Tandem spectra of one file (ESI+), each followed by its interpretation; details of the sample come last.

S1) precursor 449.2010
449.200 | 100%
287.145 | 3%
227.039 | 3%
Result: Best ion formula, uncertain: C18H34NaO11+. This ion alone may not settle the call. Eluted at 221 s.

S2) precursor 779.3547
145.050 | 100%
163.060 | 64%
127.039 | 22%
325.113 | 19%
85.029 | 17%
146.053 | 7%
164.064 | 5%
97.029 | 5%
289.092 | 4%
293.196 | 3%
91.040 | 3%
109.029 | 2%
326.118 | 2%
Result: [M+H]+ of C32H58O21; a weak lead is CCCCCCCCOC1OC(COC2OC(COC3OC(COC4OC(CO)C(O)C(O)C4O)C(O)C(O)C3O)C(O)C(O)C2O)C(O)C(O)C1O or something close to it. Estimated probability 0.52. Eluted at 253 s.
Peaks: 325.113 C12H21O10+; 163.060 C6H11O5+; 145.050 C6H9O4+; 127.039 C6H7O3+; 97.029 C5H5O2+; 85.029 C4H5O2+

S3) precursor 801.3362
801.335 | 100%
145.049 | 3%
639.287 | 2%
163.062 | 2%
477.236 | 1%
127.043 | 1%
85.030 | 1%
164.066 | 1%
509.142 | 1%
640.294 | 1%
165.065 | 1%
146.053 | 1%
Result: The ion is C32H58NaO21+. This ion alone may not settle the call. Eluted at 252 s.

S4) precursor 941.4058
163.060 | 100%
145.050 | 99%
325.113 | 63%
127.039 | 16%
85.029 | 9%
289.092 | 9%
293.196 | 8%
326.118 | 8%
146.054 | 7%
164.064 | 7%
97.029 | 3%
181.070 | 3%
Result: [M+H]+ of C38H68O26; a weak lead is CCCCCCCCOC1OC(CO)C(O)C(O)C1OC1OC(CO)C(O)C(OC2OC(CO)C(O)C(OC3OC(CO)C(O)C(OC4OC(CO)C(O)C(O)C4O)C3O)C2O)C1O or something close to it. Likely class: Fatty Acyls. Estimated probability 0.52. Eluted at 247 s.
Peaks: 325.113 C12H21O10+; 293.196 C14H29O6+; 289.092 C12H17O8+; 163.060 C6H11O5+; 145.050 C6H9O4+; 127.039 C6H7O3+; 85.029 C4H5O2+

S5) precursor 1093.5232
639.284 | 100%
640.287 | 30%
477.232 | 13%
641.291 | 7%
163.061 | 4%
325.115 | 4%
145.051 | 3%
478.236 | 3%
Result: Best ion formula, uncertain: C53H82NaO22+. This ion alone may not settle the call. Estimated probability 0.61. Eluted at 272 s.
Peaks: 477.232 C20H38NaO11+

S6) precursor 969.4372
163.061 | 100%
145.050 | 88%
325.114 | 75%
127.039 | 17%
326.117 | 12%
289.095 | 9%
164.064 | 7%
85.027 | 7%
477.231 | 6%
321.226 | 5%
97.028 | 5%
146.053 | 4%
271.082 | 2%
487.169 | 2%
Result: By mass alone: 163.061 C6H11O5+, 127.039 C6H7O3+. No confident formula. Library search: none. Eluted at 281 s.

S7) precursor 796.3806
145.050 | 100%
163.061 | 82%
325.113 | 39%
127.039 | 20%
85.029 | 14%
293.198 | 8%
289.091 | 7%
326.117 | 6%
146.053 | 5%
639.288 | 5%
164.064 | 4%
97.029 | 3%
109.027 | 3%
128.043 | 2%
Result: By mass alone: 145.050 C6H9O4+, 127.039 C6H7O3+, 85.029 C4H5O2+. No confident formula. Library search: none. Eluted at 257 s.

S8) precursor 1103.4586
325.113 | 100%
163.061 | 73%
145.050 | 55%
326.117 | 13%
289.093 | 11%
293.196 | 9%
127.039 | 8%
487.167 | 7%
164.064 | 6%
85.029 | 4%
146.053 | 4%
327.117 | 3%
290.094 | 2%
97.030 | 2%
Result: Best ion formula, uncertain: C44H79O31+. Estimated probability 0.61. Eluted at 251 s.
Peaks: 487.167 C18H31O15+; 325.113 C12H21O10+; 293.196 C14H29O6+; 289.093 C12H17O8+; 163.061 C6H11O5+; 145.050 C6H9O4+; 127.039 C6H7O3+; 85.029 C4H5O2+

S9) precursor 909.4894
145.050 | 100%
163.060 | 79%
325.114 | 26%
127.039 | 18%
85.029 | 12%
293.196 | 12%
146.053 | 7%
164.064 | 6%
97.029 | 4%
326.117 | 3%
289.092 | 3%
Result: By mass alone: 127.039 C6H7O3+, 85.029 C4H5O2+. No confident formula. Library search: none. Eluted at 275 s.

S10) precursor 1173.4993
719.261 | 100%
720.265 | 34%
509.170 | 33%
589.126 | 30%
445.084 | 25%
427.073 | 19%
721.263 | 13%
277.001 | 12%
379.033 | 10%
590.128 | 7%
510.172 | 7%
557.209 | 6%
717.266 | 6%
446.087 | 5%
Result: Best ion formula, uncertain: C62H77O22+. This ion alone may not settle the call. Estimated probability 0.60. Eluted at 283 s.
Peaks: 719.261 C28H47O21+; 445.084 C14H21O16+; 427.073 C14H19O15+

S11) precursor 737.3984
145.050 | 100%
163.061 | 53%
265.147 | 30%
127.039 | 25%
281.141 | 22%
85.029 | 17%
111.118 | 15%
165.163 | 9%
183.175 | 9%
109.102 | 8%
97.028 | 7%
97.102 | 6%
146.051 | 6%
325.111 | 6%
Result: By mass alone: 163.061 C6H11O5+, 111.118 C8H15+, 85.029 C4H5O2+. No confident formula. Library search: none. Eluted at 280 s.

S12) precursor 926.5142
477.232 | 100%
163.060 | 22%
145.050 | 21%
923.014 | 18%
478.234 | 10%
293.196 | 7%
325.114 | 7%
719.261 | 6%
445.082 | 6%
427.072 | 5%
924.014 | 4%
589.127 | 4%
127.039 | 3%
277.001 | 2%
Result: Best ion formula, uncertain: C47H76NO17+. Estimated probability 0.80. Eluted at 284 s.
Peaks: 477.232 C32H31NO3+•; 445.082 C14H21O16+; 427.072 C14H19O15+; 325.114 C12H21O10+; 293.196 C14H29O6+; 163.060 C6H11O5+; 145.050 C6H9O4+

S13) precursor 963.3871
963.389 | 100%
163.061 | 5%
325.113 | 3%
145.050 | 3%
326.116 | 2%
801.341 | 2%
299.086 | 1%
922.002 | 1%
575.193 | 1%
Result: Best ion formula, uncertain: C38H68NaO26+. This ion alone may not settle the call. Estimated probability 0.62. Eluted at 241 s.
Peaks: 963.389 C38H68NaO26+ precursor; 326.116 C19H18O5+•; 163.061 C6H11O5+; 145.050 C6H9O4+

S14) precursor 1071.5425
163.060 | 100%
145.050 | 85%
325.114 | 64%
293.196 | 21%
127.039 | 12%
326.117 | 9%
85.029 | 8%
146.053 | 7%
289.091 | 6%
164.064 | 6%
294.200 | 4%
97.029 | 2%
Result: Best ion formula, uncertain: C53H83O22+. This ion alone may not settle the call. Estimated probability 0.62. Eluted at 269 s.
Peaks: 325.114 C12H21O10+; 293.196 C14H29O6+; 289.091 C12H17O8+; 163.060 C6H11O5+; 145.050 C6H9O4+; 127.039 C6H7O3+; 85.029 C4H5O2+

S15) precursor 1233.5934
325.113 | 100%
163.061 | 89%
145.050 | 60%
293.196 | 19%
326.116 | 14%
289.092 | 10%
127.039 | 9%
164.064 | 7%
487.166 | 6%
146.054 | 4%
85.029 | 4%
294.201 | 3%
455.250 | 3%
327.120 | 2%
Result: Best ion formula, uncertain: C59H93O27+. Likely class: Prenol lipids. Estimated probability 0.51. Eluted at 266 s.
Peaks: 487.166 C18H31O15+; 325.113 C12H21O10+; 293.196 C14H29O6+; 289.092 C12H17O8+; 163.061 C6H11O5+; 145.050 C6H9O4+; 127.039 C6H7O3+

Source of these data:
Source given for the study: food metagenome
Instrument: maXis
Study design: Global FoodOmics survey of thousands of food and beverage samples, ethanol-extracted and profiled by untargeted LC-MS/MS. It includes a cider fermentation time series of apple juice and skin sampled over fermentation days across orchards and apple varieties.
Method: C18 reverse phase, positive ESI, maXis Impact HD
Extract: ethanol-water (9:1)
Data set: GFOP - Food - Plate1-26;28
Accession: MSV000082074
